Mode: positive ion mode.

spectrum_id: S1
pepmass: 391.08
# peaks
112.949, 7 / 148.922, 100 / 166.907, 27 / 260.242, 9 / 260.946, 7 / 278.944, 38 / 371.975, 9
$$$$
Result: Likely inorganic or metal-containing ion. Estimated probability 0.65. Eluted at 2352 s.

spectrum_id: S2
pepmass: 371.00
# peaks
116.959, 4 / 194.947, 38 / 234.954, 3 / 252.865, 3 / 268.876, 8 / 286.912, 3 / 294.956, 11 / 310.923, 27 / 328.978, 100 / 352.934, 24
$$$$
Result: Likely inorganic or metal-containing ion. Estimated probability 0.65. Eluted at 3148 s.

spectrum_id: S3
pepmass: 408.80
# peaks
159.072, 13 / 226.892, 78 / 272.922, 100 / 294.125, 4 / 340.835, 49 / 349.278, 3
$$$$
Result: Likely inorganic or metal-containing ion. Estimated probability 0.65. Eluted at 2619 s.

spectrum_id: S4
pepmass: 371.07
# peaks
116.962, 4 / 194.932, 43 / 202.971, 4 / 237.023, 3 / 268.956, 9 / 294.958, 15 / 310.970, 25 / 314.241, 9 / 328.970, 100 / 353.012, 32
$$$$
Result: Likely inorganic or metal-containing ion. Estimated probability 0.65. Eluted at 848 s.

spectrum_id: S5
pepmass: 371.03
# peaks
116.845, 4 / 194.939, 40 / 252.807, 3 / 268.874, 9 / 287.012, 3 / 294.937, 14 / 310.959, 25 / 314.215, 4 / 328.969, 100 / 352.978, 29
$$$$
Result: Likely inorganic or metal-containing ion. Estimated probability 0.65. Eluted at 989 s.

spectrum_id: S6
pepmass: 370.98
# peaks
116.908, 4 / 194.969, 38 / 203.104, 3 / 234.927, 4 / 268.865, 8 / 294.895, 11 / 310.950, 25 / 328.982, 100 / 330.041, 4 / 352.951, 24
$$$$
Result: Likely inorganic or metal-containing ion. Estimated probability 0.65. Eluted at 3079 s.

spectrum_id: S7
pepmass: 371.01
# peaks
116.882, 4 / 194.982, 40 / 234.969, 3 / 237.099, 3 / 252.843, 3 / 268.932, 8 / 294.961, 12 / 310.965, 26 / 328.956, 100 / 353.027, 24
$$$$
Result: Likely inorganic or metal-containing ion. Estimated probability 0.65. Eluted at 3198 s.

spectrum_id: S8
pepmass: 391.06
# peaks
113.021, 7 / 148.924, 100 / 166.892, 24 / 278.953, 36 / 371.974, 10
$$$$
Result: Likely inorganic or metal-containing ion. Estimated probability 0.65. Eluted at 2435 s.

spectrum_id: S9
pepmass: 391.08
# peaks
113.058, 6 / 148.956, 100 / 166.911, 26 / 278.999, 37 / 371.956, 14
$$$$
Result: Likely inorganic or metal-containing ion. Estimated probability 0.65. Eluted at 3232 s.

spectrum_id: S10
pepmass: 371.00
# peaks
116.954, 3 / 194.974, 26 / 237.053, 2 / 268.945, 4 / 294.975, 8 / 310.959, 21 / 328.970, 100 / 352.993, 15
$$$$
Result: Likely inorganic or metal-containing ion. Estimated probability 0.65. Eluted at 1952 s.

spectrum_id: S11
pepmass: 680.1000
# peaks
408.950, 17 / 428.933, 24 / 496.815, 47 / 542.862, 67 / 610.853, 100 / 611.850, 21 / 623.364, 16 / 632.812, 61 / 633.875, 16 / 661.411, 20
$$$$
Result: Likely inorganic or metal-containing ion. Estimated probability 0.65. Eluted at 2667 s.

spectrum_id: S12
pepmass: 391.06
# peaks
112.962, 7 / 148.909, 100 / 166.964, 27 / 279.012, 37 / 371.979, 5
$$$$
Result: Likely inorganic or metal-containing ion. Estimated probability 0.65. Eluted at 2492 s.

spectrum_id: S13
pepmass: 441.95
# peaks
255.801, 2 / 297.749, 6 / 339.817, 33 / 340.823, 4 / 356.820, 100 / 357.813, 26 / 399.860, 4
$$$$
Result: Likely inorganic or metal-containing ion. Estimated probability 0.65. Eluted at 96 s.

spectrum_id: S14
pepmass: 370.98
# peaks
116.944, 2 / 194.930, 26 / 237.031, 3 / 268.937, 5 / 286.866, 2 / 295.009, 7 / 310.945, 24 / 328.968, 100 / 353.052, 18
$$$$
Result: Likely inorganic or metal-containing ion. Estimated probability 0.65. Eluted at 985 s.

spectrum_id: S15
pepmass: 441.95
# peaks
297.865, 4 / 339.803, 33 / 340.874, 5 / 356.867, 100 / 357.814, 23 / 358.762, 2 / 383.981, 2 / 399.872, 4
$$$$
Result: Likely inorganic or metal-containing ion. Estimated probability 0.65. Eluted at 93 s.

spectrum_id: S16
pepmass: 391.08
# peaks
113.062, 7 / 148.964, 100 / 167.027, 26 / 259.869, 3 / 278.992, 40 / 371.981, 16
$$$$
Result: Likely inorganic or metal-containing ion. This scan alone may not settle the call. Estimated probability 0.78. Eluted at 29 s.

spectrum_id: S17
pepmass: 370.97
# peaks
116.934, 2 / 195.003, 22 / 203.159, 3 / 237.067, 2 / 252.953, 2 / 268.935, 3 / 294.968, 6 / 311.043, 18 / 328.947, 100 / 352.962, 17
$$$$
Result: Likely inorganic or metal-containing ion. Estimated probability 0.65. Eluted at 47 s.

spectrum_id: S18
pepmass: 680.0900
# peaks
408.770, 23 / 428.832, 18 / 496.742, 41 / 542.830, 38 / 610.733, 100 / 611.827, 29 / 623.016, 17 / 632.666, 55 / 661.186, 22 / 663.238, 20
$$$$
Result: Likely inorganic or metal-containing ion. Estimated probability 0.65. Eluted at 2635 s.

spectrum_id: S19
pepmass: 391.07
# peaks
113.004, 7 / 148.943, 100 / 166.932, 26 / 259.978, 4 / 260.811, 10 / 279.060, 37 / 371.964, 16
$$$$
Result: Likely inorganic or metal-containing ion. Estimated probability 0.65. Eluted at 3149 s.

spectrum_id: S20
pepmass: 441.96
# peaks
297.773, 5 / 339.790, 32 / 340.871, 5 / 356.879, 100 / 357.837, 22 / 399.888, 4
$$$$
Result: Likely inorganic or metal-containing ion. Estimated probability 0.65. Eluted at 75 s.

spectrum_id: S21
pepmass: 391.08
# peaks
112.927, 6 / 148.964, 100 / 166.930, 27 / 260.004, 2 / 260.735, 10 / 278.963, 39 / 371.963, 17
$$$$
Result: Likely inorganic or metal-containing ion. Estimated probability 0.65. Eluted at 3172 s.

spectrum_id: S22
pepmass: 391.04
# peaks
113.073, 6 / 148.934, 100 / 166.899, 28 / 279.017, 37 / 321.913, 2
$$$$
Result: Likely inorganic or metal-containing ion. Estimated probability 0.65. Eluted at 2683 s.

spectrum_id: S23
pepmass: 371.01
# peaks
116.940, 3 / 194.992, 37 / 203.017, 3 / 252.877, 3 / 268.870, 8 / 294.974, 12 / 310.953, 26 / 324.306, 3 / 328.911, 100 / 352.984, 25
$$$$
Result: Likely inorganic or metal-containing ion. Estimated probability 0.65. Eluted at 3182 s.

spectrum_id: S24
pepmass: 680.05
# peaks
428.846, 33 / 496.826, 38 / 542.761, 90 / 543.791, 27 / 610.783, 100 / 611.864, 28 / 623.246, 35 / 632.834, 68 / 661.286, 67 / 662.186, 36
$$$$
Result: Likely inorganic or metal-containing ion. Estimated probability 0.65. Eluted at 2689 s.

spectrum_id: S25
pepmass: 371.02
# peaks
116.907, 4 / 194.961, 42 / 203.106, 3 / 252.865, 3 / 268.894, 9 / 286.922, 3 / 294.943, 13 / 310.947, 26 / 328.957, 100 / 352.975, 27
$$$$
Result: Likely inorganic or metal-containing ion. Estimated probability 0.65. Eluted at 917 s.

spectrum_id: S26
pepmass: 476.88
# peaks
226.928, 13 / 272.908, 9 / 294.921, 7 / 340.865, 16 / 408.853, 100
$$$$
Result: Likely inorganic or metal-containing ion. Estimated probability 0.65. Eluted at 2589 s.

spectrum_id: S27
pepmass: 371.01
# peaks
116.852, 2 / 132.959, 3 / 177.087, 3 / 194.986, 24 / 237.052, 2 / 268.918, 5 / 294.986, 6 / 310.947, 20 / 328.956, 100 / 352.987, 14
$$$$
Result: Likely inorganic or metal-containing ion. Estimated probability 0.65. Eluted at 3034 s.

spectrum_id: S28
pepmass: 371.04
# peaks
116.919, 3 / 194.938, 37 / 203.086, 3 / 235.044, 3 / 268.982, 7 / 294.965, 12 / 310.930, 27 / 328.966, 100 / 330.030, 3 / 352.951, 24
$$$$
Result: Likely inorganic or metal-containing ion. Estimated probability 0.65. Eluted at 3193 s.

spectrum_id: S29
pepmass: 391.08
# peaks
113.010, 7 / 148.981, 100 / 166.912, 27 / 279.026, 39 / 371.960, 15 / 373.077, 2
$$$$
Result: Likely inorganic or metal-containing ion. Estimated probability 0.65. Eluted at 2980 s.

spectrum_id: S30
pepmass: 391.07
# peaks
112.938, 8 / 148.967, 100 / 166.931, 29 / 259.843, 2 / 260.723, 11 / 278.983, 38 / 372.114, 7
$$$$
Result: Likely inorganic or metal-containing ion. Estimated probability 0.65. Eluted at 2767 s.

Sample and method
Study organism: Uncultured marine microbial community
MS platform: LTQ
Run details: method: positive ionization, LTQ; material: marine particulate organic matter; extract: intact polar lipids; setting: water column depth 140 m
Dataset: Intact Polar Lipids from Marine Particulate Org Surface
